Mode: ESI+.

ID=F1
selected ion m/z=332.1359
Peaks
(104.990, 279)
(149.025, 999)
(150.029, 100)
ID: Best ion formula, uncertain: C14H22NO8+. Estimated probability 0.51. Eluted at 3.7 min.

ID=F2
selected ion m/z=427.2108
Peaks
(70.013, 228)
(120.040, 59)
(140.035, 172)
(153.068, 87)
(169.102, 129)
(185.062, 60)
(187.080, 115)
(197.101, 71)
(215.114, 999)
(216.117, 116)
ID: Low-mass fragments fit 169.102 C13H13+, 140.035 C6H6NO3+. No confident formula. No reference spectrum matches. Eluted at 2.4 min.

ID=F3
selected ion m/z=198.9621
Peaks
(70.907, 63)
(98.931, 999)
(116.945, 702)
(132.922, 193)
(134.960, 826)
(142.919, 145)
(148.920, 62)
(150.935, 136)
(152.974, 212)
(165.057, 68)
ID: Likely inorganic or metal-containing ion. Estimated probability 0.80. Eluted at 4.8 min.

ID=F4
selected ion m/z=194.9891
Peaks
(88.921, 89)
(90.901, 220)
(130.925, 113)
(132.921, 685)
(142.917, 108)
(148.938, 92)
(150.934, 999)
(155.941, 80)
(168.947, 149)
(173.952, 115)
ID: Likely inorganic or metal-containing ion. Estimated probability 0.80. Eluted at 0.1 min.

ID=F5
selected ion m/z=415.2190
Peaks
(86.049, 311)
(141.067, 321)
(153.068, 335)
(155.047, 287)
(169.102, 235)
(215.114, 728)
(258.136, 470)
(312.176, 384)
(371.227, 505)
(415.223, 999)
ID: Mass differences fit CO2 to 371.227. No confident formula. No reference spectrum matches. Eluted at 1.7 min.

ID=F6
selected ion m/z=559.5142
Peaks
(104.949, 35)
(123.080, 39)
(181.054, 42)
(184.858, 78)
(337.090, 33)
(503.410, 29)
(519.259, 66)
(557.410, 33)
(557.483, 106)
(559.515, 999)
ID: Likely inorganic or metal-containing ion. A better scan would help confirm this. Estimated probability 0.69. Eluted at 7.6 min.

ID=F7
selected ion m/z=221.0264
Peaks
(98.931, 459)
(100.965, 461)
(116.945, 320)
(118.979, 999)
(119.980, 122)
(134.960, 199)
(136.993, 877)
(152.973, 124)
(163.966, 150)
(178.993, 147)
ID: Likely inorganic or metal-containing ion. Estimated probability 0.80. Eluted at 0.2 min.

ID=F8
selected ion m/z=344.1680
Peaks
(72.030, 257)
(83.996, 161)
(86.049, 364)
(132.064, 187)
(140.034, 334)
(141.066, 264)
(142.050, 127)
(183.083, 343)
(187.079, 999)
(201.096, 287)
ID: Low-mass fragments fit 142.050 C6H8NO3+. No confident formula. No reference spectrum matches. Eluted at 2.6 min.

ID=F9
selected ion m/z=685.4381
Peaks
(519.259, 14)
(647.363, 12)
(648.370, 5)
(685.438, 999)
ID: Best ion formula, uncertain: C42H63NaO4P+. Another ion of the same compound would help confirm this. Eluted at 7.9 min.

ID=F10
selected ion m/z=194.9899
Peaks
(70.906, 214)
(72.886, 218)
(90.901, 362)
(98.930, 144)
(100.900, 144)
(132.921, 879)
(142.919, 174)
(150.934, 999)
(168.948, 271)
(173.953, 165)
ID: Likely inorganic or metal-containing ion. Estimated probability 0.80. Eluted at 1.9 min.

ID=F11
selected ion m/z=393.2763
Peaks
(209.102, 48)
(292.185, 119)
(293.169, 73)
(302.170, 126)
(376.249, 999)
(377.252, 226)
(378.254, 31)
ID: Mass differences fit NH3 to 376.249. Tentative formulas, best first: C20H38N2NaO4+, score 0.96. Top candidate: [M+Na]+ of C20H38N2O4. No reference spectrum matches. Eluted at 4.4 min.

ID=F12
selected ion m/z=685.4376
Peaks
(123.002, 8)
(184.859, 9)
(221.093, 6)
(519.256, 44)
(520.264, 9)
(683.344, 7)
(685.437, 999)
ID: Best ion formula, uncertain: C42H63NaO4P+. Another ion of the same compound would help confirm this. Eluted at 7.2 min.

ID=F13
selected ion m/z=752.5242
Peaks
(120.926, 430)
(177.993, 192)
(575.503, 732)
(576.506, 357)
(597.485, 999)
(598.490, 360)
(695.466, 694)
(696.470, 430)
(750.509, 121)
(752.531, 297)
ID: Best ion formula, uncertain: C40H76NNaO8P+. Eluted at 6.1 min.
Peak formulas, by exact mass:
- 695.466: C37H69NaO8P+ (loss of C3H7N)

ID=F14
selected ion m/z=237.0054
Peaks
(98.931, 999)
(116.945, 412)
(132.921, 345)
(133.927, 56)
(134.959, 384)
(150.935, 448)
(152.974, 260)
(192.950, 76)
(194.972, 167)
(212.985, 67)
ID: Likely inorganic or metal-containing ion. Estimated probability 0.80. Eluted at 0.2 min.

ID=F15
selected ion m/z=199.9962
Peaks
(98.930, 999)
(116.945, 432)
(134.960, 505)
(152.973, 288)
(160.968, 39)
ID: Likely inorganic or metal-containing ion. Estimated probability 0.80. Eluted at 3.8 min.

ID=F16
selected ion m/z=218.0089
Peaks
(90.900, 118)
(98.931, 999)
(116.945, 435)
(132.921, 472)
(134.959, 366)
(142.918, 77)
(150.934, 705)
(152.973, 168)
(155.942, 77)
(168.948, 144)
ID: Likely inorganic or metal-containing ion. Estimated probability 0.80. Eluted at 0.2 min.

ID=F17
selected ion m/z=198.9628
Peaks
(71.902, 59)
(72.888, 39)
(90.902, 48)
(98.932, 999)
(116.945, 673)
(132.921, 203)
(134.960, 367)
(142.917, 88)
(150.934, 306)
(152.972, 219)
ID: Likely inorganic or metal-containing ion. Estimated probability 0.80. Eluted at 4.1 min.

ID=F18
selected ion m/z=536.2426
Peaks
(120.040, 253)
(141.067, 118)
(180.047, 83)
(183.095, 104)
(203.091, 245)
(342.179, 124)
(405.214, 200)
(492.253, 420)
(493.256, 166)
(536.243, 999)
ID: Mass differences fit CO2 to 492.253. No confident formula. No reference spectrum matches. Eluted at 1.8 min.

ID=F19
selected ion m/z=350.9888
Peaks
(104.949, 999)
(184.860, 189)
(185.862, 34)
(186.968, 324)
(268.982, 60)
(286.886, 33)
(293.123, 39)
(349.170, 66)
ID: Likely inorganic or metal-containing ion. Estimated probability 0.80. Eluted at 6.2 min.

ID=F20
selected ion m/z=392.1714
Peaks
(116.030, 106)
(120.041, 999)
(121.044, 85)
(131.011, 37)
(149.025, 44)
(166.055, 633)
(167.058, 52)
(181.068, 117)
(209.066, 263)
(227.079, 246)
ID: Best ion formula, uncertain: C20H26NO7+. Estimated probability 0.53. Eluted at 0.6 min.
Peak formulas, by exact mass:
- 209.066: C7H13O7+ (loss of C13H13N)

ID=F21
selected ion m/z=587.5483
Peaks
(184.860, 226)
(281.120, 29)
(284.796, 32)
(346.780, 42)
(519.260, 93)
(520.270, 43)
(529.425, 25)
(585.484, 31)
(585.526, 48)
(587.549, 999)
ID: Likely inorganic or metal-containing ion. Estimated probability 0.80. Eluted at 7.0 min.

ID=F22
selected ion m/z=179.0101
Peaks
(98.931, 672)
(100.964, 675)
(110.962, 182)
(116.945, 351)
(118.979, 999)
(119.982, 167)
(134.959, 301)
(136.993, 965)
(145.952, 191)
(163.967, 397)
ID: Likely inorganic or metal-containing ion. Estimated probability 0.80. Eluted at 0.2 min.

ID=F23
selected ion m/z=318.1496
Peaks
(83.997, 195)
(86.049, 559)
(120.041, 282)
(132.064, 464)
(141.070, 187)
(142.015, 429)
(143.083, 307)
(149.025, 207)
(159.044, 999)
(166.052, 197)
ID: Low-mass fragments fit 141.070 C11H9+. No confident formula. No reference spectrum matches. Eluted at 1.2 min.

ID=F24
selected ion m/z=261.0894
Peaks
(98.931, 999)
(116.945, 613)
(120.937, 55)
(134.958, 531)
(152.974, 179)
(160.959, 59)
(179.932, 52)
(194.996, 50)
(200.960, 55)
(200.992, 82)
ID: Likely inorganic or metal-containing ion. Estimated probability 0.80. Eluted at 3.8 min.

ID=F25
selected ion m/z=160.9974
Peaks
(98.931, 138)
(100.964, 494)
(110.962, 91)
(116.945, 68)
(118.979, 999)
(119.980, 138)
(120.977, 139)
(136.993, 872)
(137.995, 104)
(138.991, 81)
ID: Likely inorganic or metal-containing ion. Estimated probability 0.80. Eluted at 0.2 min.

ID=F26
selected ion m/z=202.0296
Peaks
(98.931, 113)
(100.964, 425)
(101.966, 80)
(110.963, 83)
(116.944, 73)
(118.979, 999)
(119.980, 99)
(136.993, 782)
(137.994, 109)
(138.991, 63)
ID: Likely inorganic or metal-containing ion. Estimated probability 0.80. Eluted at 0.2 min.

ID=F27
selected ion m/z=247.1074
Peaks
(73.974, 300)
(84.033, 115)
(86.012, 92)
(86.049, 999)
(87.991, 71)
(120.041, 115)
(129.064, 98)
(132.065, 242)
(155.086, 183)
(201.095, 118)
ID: Low-mass fragments fit 155.086 C12H11+. No confident formula. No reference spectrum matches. Eluted at 0.7 min.

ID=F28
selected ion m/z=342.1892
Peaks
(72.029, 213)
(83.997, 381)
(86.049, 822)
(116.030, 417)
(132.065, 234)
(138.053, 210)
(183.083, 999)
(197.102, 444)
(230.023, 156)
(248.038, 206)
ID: Low-mass fragments fit 132.065 C5H10NO3+. No confident formula. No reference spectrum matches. Eluted at 2.9 min.

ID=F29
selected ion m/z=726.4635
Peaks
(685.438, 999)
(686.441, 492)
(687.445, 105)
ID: Tentative formulas, best first: C35H68NO14+, score 0.08. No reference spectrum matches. Eluted at 8.4 min.

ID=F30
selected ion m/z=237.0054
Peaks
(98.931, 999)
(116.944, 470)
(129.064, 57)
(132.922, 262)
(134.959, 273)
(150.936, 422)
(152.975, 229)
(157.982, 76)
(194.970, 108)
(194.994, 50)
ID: Likely inorganic or metal-containing ion. Estimated probability 0.80. Eluted at 1.7 min.

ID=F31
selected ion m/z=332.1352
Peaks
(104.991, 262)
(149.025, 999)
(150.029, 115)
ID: Best ion formula, uncertain: C14H22NO8+. Estimated probability 0.51. Eluted at 4.3 min.

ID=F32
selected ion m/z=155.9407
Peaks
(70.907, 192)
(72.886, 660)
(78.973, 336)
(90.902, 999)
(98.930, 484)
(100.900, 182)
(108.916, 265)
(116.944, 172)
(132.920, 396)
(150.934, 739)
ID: Likely inorganic or metal-containing ion. Estimated probability 0.80. Eluted at 0.1 min.

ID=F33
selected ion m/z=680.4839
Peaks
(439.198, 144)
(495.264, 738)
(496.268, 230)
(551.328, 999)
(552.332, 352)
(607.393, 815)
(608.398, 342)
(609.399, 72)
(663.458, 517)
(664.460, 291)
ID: [M+NH4]+ of C42H63O4P, probably Tris(2,4-di-tert-butylphenyl)phosphate, CC(C)(C)c1ccc(OP(=O)(Oc2ccc(C(C)(C)C)cc2C(C)(C)C)Oc2ccc(C(C)(C)C)cc2C(C)(C)C)c(C(C)(C)C)c1. Likely class: Organic phosphoric acids and derivatives. Estimated probability 0.80. Eluted at 8.3 min.
Peak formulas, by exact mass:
- 663.458: C42H64O4P+ (loss of NH3)
- 607.393: C38H56O4P+ (loss of C4H11N)
- 551.328: C34H48O4P+ (loss of C8H19N)
- 495.264: C30H40O4P+ (loss of C12H27N)
Candidates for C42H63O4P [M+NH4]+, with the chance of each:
- Tris(2,4-di-tert-butylphenyl)phosphate, CC(C)(C)c1ccc(OP(=O)(Oc2ccc(C(C)(C)C)cc2C(C)(C)C)Oc2ccc(C(C)(C)C)cc2C(C)(C)C)c(C(C)(C)C)c1 0.80
- none of these 0.20

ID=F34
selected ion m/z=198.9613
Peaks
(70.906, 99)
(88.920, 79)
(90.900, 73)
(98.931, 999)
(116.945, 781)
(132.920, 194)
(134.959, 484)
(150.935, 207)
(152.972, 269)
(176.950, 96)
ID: Likely inorganic or metal-containing ion. Estimated probability 0.80. Eluted at 3.5 min.

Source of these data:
Organism: Photobacterium galatheae
Instrument: impact HD
Strain: DSM 100496
Medium: DSMZ medium 1
Extract: water
Setting: growth temperature 28 C
Title: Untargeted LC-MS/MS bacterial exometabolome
Keywords: Natural products
Repository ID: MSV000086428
